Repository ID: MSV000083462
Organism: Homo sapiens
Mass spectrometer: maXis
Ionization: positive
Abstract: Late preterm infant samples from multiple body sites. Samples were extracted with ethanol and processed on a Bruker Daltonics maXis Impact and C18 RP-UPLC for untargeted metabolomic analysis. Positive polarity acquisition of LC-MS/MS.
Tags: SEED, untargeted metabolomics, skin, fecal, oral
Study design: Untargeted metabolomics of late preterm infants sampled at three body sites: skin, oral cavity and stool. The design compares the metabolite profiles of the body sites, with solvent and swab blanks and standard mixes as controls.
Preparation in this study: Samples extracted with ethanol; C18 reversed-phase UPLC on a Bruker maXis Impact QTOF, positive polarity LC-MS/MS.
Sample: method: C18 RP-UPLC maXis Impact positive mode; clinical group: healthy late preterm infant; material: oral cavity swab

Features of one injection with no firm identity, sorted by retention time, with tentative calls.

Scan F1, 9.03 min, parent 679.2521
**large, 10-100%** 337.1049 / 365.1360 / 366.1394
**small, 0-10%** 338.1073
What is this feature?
Tentative formulas, best first: C40H39O10+ 0.15.

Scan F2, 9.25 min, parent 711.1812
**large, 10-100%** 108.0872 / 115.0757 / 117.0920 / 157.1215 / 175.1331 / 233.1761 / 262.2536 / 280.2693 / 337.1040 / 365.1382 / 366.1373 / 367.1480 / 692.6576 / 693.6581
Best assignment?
No annotation.

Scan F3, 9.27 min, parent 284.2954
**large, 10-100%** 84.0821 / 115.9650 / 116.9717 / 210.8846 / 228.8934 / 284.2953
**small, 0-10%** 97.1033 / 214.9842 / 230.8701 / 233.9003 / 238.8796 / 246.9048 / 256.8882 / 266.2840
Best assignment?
C18H38NO+; most likely C18H37NO as [M+H]+. No structure assigned.

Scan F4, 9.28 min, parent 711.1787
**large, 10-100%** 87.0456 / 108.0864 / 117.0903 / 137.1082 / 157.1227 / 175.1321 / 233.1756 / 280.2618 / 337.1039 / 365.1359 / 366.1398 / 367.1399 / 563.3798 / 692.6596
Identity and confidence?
By mass alone: 137.1082 C8H13N2+, 87.0456 C4H7O2+.

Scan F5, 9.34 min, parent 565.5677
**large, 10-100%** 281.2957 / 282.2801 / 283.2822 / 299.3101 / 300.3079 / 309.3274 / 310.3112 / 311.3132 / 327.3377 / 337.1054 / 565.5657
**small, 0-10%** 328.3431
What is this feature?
[M+H]+ of C36H72N2O2; probably N-[2-(hexadecanoylamino)ethyl]octadecanamide, CCCCCCCCCCCCCCCCCC(=O)NCCNC(=O)CCCCCCCCCCCCCCC or a near isomer.
Peak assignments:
565.5657: C36H73N2O2+ precursor
327.3377: C20H43N2O+
310.3112: C20H40NO+
309.3274: C20H41N2+
282.2801: C18H36NO+
281.2957: C18H37N2+
Possible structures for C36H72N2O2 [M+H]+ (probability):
N-[2-(hexadecanoylamino)ethyl]octadecanamide, CCCCCCCCCCCCCCCCCC(=O)NCCNC(=O)CCCCCCCCCCCCCCC (73%)
not listed (27%)

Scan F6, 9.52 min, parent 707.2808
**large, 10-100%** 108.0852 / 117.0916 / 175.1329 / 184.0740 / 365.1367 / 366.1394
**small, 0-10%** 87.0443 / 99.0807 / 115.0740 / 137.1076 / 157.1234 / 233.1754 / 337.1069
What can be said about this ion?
[2M+Na]+ of C20H22O5; best candidate, uncertain: Di(propylene glycol) dibenzoate, CC(COCC(C)OC(=O)c1ccccc1)OC(=O)c1ccccc1. Another ion of the same compound would help confirm this.
Peak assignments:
233.1754: C12H25O4+
175.1329: C9H19O3+
157.1234: C9H17O2+
117.0916: C6H13O2+
115.0740: C6H11O2+
99.0807: C6H11O+
87.0443: C4H7O2+

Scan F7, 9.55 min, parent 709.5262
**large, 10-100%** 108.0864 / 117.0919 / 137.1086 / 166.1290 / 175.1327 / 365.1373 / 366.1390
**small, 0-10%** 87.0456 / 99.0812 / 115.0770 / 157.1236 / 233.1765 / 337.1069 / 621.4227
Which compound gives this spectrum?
By mass alone: 137.1086 C8H13N2+, 87.0456 C4H7O2+.

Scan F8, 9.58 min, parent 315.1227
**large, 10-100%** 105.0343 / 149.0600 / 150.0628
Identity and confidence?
[M+H]+ of C18H18O5; probably Diethylene glycol dibenzoate, O=C(OCCOCCOC(=O)c1ccccc1)c1ccccc1 or a near isomer.
Peak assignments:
149.0600: C9H9O2+
105.0343: C7H5O+
Possible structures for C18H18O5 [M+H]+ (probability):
Diethylene glycol dibenzoate, O=C(OCCOCCOC(=O)c1ccccc1)c1ccccc1 (42%)
not listed (58%)

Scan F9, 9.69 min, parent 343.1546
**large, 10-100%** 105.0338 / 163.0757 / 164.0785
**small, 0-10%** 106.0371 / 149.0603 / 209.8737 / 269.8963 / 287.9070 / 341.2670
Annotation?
[M+H]+ of C20H22O5; best candidate, uncertain: Di(propylene glycol) dibenzoate, CC(COCC(C)OC(=O)c1ccccc1)OC(=O)c1ccccc1.
Peak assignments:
163.0757: C10H11O2+
149.0603: C9H9O2+
105.0338: C7H5O+
Possible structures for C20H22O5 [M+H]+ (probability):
Di(propylene glycol) dibenzoate, CC(COCC(C)OC(=O)c1ccccc1)OC(=O)c1ccccc1 (60%)
2-(2-benzoyloxypropoxy)propyl benzoate, CC(COC(=O)c1ccccc1)OCC(C)OC(=O)c1ccccc1 (11%)
3-(3-benzoyloxypropoxy)propyl benzoate, O=C(OCCCOCCCOC(=O)c1ccccc1)c1ccccc1 (10%)
2-(1-benzoyloxypropan-2-yloxy)propyl benzoate, CC(COC(=O)c1ccccc1)OC(C)COC(=O)c1ccccc1 (9%)
not listed (10%)

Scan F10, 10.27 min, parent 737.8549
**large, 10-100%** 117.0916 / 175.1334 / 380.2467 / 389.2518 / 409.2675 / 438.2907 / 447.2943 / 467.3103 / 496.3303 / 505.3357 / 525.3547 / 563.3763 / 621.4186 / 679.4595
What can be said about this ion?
Unassigned.

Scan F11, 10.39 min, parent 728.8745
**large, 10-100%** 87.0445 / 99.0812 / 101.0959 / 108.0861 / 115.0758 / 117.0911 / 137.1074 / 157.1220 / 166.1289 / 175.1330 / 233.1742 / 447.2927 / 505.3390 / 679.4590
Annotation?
By mass alone: 87.0445 C4H7O2+.

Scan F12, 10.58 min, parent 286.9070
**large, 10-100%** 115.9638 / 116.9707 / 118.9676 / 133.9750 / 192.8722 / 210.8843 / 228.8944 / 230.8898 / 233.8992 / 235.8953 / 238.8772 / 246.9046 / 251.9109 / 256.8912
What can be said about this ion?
Likely inorganic or metal-containing ion.

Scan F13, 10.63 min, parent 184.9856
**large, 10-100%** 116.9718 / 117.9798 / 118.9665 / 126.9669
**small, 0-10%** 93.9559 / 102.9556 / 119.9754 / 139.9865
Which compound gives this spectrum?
Likely inorganic or metal-containing ion.

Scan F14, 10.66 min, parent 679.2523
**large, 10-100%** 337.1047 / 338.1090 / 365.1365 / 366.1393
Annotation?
Tentative formulas, best first: C40H39O10+ 0.13.

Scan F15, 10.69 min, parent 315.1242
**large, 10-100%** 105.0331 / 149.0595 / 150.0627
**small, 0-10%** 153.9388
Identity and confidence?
[M+H]+ of C18H18O5; probably Diethylene glycol dibenzoate, O=C(OCCOCCOC(=O)c1ccccc1)c1ccccc1 or a near isomer.
Peak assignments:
149.0595: C9H9O2+
105.0331: C7H5O+
Possible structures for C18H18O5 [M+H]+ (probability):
Diethylene glycol dibenzoate, O=C(OCCOCCOC(=O)c1ccccc1)c1ccccc1 (45%)
not listed (55%)

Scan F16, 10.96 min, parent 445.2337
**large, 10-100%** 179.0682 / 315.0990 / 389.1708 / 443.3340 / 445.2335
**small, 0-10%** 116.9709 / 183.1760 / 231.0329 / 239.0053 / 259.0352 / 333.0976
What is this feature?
Ion formula probably C20H39NaO7P+.

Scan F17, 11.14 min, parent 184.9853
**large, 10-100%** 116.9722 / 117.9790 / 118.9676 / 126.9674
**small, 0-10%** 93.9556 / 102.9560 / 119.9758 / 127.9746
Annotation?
Likely inorganic or metal-containing ion.

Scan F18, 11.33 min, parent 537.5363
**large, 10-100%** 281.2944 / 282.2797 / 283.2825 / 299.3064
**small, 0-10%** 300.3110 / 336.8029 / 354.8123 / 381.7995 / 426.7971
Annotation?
Tentatively N-[2-(hexadecanoylamino)ethyl]hexadecanamide, CCCCCCCCCCCCCCCC(=O)NCCNC(=O)CCCCCCCCCCCCCCC or a related isomer (C34H68N2O2, [M+H]+). Class: Fatty Acyls.
Peak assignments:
299.3064: C18H39N2O+
282.2797: C18H36NO+
281.2944: C18H37N2+
Possible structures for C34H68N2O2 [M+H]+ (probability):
N-[2-(hexadecanoylamino)ethyl]hexadecanamide, CCCCCCCCCCCCCCCC(=O)NCCNC(=O)CCCCCCCCCCCCCCC (66%)
not listed (34%)

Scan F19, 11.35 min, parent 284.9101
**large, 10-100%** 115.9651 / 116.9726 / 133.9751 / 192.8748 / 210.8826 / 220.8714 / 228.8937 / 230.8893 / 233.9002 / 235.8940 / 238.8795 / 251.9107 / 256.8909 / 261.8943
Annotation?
Likely inorganic or metal-containing ion.

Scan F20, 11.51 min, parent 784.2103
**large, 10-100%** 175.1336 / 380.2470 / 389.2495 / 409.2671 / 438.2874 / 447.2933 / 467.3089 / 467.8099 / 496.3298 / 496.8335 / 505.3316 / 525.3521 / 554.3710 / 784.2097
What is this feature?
Not annotated.

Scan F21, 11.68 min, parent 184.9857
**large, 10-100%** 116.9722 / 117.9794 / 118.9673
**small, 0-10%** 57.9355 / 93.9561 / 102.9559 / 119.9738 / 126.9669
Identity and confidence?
Likely inorganic or metal-containing ion.

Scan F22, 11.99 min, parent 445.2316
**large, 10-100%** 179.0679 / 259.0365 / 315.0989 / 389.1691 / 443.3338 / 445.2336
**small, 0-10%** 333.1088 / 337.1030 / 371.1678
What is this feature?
Ion formula probably C20H39NaO7P+.

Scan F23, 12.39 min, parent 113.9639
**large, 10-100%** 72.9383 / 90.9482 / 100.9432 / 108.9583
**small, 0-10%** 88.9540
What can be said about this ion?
Likely inorganic or metal-containing ion.

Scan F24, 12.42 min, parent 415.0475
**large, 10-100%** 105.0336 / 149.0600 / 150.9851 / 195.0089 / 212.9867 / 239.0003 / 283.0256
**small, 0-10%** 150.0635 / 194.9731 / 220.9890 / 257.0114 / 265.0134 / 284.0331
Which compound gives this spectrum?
Tentative formulas, best first: C12H19N2O10S2+ 0.14.

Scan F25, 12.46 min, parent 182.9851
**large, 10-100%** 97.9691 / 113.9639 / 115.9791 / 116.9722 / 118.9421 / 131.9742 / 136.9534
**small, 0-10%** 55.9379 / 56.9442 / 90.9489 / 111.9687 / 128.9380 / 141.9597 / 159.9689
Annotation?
Likely inorganic or metal-containing ion.

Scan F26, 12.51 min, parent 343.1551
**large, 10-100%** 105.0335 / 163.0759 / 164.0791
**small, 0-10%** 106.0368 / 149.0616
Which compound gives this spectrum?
[M+H]+ of C20H22O5; best candidate, uncertain: Di(propylene glycol) dibenzoate, CC(COCC(C)OC(=O)c1ccccc1)OC(=O)c1ccccc1.
Peak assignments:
163.0759: C10H11O2+
149.0616: C9H9O2+
105.0335: C7H5O+
Possible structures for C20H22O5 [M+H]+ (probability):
Di(propylene glycol) dibenzoate, CC(COCC(C)OC(=O)c1ccccc1)OC(=O)c1ccccc1 (60%)
2-(2-benzoyloxypropoxy)propyl benzoate, CC(COC(=O)c1ccccc1)OCC(C)OC(=O)c1ccccc1 (11%)
3-(3-benzoyloxypropoxy)propyl benzoate, O=C(OCCCOCCCOC(=O)c1ccccc1)c1ccccc1 (10%)
2-(1-benzoyloxypropan-2-yloxy)propyl benzoate, CC(COC(=O)c1ccccc1)OC(C)COC(=O)c1ccccc1 (9%)
not listed (10%)
